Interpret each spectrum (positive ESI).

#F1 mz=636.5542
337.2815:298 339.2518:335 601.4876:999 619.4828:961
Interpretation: Best ion formula, uncertain: C39H74NO5+. Some main peaks are unassigned, so the spectrum may be mixed. Elutes at 22.3 min.

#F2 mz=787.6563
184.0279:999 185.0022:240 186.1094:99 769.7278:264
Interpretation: Best ion formula, uncertain: C45H90N2O6P+. The selected precursor is its M+2 isotope peak. Elutes at 21.8 min.

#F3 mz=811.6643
184.1237:999[C14H16+•] 184.9547:68 752.5594:104 793.7501:152 794.6929:98
Interpretation: C47H92N2O6P+; most likely C47H91N2O6P as [M+H]+. No structure assigned. This scan alone may not settle the call. Elutes at 21.9 min.

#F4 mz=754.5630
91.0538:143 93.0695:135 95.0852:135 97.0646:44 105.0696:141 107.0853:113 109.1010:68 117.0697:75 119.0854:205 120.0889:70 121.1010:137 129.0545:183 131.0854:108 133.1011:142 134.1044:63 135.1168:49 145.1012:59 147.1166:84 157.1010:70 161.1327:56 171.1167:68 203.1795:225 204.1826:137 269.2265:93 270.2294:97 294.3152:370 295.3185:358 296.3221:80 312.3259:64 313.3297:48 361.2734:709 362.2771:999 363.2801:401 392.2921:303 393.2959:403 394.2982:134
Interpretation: Small ions: 171.1167 C13H15+, 161.1327 C12H17+, 157.1010 C12H13+, 147.1166 C11H15+, 145.1012 C11H13+, 133.1011 C10H13+, 131.0854 C10H11+, 129.0545 C6H9O3+, 121.1010 C9H13+, 119.0854 C9H11+, 117.0697 C9H9+, 109.1010 C8H13+, 107.0853 C8H11+, 105.0696 C8H9+, 95.0852 C7H11+, 93.0695 C7H9+, 91.0538 C7H7+. Elutes at 21.6 min.

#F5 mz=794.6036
184.0606:999[C8H10NO4+] 526.3538:129 653.5795:51 734.6085:186 735.5909:520[C44H82NO5P+•]
Interpretation: Best ion formula, uncertain: C46H85NO7P+. Elutes at 21.4 min.

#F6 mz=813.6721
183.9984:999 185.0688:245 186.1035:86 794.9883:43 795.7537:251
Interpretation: Best ion formula, uncertain: C47H92N2O6P+. The selected precursor is its M+2 isotope peak. Elutes at 22.1 min.

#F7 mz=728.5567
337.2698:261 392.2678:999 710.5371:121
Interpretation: Best ion formula, uncertain: C41H79NO7P+. Elutes at 21.9 min.

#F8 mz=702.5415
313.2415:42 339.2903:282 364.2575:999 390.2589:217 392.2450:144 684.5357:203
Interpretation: Ion formula C39H77NO7P+; adduct and structure open. Elutes at 21.6 min.

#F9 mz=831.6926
184.0602:999[C8H10NO4+] 813.6984:89
Interpretation: C47H96N2O7P+; most likely C47H95N2O7P as [M+H]+. No structure assigned. This scan alone may not settle the call. Elutes at 22.4 min.

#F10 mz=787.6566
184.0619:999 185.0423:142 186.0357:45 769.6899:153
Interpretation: Best ion formula, uncertain: C45H90N2O6P+. The selected precursor is its M+2 isotope peak. Elutes at 22.2 min.

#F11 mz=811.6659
184.0957:999[C9H14NO3+] 751.6470:199[C45H88N2O4P+ loss of C2H4O2] 752.6175:120[C44H85N2O5P+•] 793.7156:214
Interpretation: Probably SM 42:3;O2, C47H91N2O6P, as [M+H]+. This scan alone may not settle the call. Elutes at 22.4 min.

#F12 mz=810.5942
146.9818:999[C2H5NaO4P+] 184.0734:427 467.2538:57[C23H41NaO6P+] 605.5504:538[C39H73O4+] 627.5315:761[C39H72NaO4+] 751.5238:194[C41H77NaO8P+ loss of C3H9N] 810.5972:80[C44H86NNaO8P+ precursor]
Interpretation: Ion formula C44H86NNaO8P+; adduct and structure open. This scan alone may not settle the call. Elutes at 21.9 min.

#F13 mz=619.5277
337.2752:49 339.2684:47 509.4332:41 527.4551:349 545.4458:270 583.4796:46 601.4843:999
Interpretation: Best ion formula, uncertain: C39H71O5+. Another ion of the same compound would help confirm this. Some main peaks are unassigned, so the spectrum may be mixed. Elutes at 22.3 min.

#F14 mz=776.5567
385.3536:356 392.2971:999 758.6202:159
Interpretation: Best ion formula, uncertain: C45H79NO7P+. Elutes at 21.3 min.

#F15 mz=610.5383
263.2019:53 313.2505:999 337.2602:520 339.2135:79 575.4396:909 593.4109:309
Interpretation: Ion formula C37H72NO5+; adduct and structure open. This scan alone may not settle the call. Elutes at 22.2 min.

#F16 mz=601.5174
93.0696:43[C7H9+] 95.0853:201[C7H11+] 97.1010:67[C7H13+] 105.0698:14[C8H9+] 107.0854:48[C8H11+] 109.1011:147[C8H13+] 111.0804:17[C7H11O+] 111.1167:33[C8H15+] 119.0856:21[C9H11+] 121.1012:114[C9H13+] 123.1169:95[C9H15+] 133.1012:32[C10H13+] 135.1169:104[C10H15+] 137.1326:56[C10H17+] 139.1119:14[C9H15O+] 147.1170:34[C11H15+] 149.1325:73[C11H17+] 151.1482:37[C11H19+] 153.1276:14[C10H17O+] 161.1326:37[C12H17+] 163.1483:49[C12H19+] 165.1637:23[C12H21+] 175.1483:38[C13H19+] 177.1640:21[C13H21+] 189.1639:18[C14H21+] 245.2267:48[C18H29+] 247.2423:42[C18H31+] 263.2372:143[C18H31O+] 265.2527:68[C18H33O+] 339.2894:19[C21H39O3+] 509.4725:24[C36H61O+ loss of C3H8O3] 527.4827:98[C36H63O2+ loss of C3H6O2] 545.4933:155[C36H65O3+ loss of C3H4O] 546.4965:21 583.5101:13 601.5190:999[C39H69O4+ precursor]
Interpretation: Best ion formula, uncertain: C39H69O4+. Elutes at 22.3 min.

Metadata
Sample origin: Homo sapiens
Extract: modified Folch chloroform/methanol
Material: plasma
Method: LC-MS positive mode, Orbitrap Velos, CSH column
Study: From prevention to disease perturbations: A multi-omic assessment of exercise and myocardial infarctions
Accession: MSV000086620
